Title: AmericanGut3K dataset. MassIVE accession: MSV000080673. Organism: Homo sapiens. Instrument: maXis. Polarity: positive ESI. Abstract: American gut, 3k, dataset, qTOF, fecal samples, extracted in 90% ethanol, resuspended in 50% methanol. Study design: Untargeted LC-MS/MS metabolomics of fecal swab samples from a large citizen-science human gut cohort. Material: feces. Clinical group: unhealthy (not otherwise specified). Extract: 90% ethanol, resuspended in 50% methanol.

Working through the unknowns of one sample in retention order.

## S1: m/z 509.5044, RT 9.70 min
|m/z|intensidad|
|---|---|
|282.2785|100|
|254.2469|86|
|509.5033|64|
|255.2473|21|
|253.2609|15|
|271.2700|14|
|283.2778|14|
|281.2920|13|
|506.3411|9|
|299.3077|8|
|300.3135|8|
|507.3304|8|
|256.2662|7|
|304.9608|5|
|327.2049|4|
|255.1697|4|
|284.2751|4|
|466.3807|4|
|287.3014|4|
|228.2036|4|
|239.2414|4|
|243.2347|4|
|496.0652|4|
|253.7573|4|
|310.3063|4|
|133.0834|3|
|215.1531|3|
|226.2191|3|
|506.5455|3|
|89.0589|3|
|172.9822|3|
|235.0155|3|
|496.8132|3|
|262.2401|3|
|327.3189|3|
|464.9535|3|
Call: Best ion formula, uncertain: C32H65N2O2+. This scan alone may not settle the call. Estimated probability 0.78.
Ranked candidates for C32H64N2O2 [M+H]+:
N-[2-(tetradecanoylamino)ethyl]hexadecanamide, CCCCCCCCCCCCCCCC(=O)NCCNC(=O)CCCCCCCCCCCCC 9%
N-[4-(tetradecanoylamino)butyl]tetradecanamide, CCCCCCCCCCCCCC(=O)NCCCCNC(=O)CCCCCCCCCCCCC 3%
something else 88%

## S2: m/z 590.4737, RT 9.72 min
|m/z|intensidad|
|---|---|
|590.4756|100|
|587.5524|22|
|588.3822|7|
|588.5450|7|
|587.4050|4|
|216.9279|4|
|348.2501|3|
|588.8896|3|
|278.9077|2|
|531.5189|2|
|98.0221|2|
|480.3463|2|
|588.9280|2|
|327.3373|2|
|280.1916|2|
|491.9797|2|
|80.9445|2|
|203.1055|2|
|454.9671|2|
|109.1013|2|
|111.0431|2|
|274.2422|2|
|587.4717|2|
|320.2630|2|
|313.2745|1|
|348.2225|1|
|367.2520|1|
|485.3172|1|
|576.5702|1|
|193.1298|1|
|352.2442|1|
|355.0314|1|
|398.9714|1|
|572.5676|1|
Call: Best ion formula, uncertain: C34H65NNaO5+. Another ion of the same compound would help confirm this.

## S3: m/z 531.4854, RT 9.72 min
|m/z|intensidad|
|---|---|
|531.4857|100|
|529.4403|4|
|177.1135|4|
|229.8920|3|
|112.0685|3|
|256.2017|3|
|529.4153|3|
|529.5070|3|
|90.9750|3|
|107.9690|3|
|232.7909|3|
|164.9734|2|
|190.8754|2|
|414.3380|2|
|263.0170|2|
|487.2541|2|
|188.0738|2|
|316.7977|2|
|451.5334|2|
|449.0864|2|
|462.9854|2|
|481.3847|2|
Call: Best ion formula, uncertain: C32H64N2NaO2+. Another ion of the same compound would help confirm this.

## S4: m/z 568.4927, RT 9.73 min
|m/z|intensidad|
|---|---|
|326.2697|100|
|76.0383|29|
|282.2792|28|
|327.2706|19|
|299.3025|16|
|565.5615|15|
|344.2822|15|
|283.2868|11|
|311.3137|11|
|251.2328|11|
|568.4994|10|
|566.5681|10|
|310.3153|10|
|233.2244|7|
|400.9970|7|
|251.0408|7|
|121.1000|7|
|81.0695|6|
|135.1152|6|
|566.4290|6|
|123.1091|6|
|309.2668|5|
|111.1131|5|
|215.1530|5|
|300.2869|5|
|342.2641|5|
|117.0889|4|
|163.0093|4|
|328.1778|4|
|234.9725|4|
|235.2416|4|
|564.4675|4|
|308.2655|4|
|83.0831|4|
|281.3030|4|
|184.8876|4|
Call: Best ion formula, uncertain: C34H66NO5+. This scan alone may not settle the call. Estimated probability 0.83.
Ranked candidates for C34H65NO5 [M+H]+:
CC(C)CCCCCCCCCCCC(=O)OC(CCCCCCCCCCCC(C)C)CC(=O)NCC(=O)O 10%
CCCCCCCCCCCCCCC(CC(=O)NCC(=O)O)OC(=O)CCCCCCCCCCCC(C)C 5%
something else 85%

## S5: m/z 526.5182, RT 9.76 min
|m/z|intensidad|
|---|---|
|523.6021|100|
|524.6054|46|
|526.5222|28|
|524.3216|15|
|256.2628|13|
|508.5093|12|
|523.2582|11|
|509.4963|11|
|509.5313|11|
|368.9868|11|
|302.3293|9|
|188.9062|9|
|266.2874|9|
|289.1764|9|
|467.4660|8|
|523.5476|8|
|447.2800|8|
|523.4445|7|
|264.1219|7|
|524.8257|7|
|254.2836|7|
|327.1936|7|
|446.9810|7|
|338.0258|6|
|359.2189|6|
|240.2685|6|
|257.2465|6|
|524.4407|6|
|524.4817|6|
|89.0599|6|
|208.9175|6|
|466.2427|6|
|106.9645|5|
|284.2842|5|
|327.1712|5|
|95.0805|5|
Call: Peaks explained: 508.5093 C33H66NO2+, 256.2628 C16H34NO+, 254.2836 C17H36N+, 240.2685 C16H34N+. Best ion formula, uncertain: C33H68NO3+. Some main peaks are unassigned, so the spectrum may be mixed.

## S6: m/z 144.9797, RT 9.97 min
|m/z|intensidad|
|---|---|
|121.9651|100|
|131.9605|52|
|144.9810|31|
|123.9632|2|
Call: Likely inorganic or metal-containing ion. Estimated probability 0.80.

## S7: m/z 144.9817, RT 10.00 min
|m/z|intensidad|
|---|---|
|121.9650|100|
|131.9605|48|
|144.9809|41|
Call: Likely inorganic or metal-containing ion. Estimated probability 0.80.

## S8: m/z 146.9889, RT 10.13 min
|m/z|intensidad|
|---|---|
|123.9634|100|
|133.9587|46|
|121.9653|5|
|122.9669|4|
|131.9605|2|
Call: Likely inorganic or metal-containing ion. Estimated probability 0.80.

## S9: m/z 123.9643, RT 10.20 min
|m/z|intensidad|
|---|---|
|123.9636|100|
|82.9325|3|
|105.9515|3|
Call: Likely inorganic or metal-containing ion. This scan alone may not settle the call. Estimated probability 0.59.

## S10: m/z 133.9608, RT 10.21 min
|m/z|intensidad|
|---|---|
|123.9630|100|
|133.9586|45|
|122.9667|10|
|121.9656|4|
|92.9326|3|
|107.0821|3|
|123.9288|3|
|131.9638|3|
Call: Likely inorganic or metal-containing ion. Estimated probability 0.80.

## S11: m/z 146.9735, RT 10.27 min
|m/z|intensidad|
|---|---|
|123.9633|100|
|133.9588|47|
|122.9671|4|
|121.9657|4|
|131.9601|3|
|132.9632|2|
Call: Likely inorganic or metal-containing ion. Estimated probability 0.80.

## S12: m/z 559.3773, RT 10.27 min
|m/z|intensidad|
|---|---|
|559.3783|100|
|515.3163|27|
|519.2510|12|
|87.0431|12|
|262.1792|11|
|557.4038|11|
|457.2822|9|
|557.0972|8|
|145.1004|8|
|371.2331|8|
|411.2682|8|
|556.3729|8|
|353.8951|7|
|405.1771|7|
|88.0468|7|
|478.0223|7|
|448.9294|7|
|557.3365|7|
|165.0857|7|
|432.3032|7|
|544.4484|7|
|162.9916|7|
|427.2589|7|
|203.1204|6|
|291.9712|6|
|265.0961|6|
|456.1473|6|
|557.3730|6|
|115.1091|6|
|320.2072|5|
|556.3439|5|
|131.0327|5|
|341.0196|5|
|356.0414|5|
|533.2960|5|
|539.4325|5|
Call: Low-mass fragments fit 145.1004 C11H13+, 87.0431 C4H7O2+. No formula scored well. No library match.

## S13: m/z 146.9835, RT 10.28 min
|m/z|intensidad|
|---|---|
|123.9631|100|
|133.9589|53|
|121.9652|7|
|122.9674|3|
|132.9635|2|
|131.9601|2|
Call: Likely inorganic or metal-containing ion. Estimated probability 0.80.

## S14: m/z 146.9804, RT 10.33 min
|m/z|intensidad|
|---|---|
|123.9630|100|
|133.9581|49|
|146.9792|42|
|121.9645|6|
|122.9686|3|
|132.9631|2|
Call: Likely inorganic or metal-containing ion. Estimated probability 0.80.

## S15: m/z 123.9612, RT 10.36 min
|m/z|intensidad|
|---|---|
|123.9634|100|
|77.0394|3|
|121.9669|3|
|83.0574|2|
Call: Likely inorganic or metal-containing ion. This scan alone may not settle the call. Estimated probability 0.60.

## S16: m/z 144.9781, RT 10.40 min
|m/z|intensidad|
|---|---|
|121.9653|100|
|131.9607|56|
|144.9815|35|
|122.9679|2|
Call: Likely inorganic or metal-containing ion. Estimated probability 0.80.
